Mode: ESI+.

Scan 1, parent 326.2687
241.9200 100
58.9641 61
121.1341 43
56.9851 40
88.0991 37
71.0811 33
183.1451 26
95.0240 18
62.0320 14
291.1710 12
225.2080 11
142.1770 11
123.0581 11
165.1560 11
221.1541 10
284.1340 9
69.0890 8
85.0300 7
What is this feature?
Best ion formula, uncertain: C19H36NO3+. Much of the strong signal is not assigned to this ion. Observed at 32.4 min.

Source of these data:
Organism or sample type: Homo sapiens
Mass spectrometer: Orbitrap Eclipse
Preparation in this study: NIST SRM 1950 plasma lipid extract, capillary nanoLC, nanoelectrospray, Orbitrap Eclipse; data-dependent MS/MS acquired in Orbitrap or linear ion trap.
Sample: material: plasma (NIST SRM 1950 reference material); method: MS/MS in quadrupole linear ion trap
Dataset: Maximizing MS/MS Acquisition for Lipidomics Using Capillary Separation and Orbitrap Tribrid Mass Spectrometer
Tags: lipidomics, nanoLC, tribrid instrument
MassIVE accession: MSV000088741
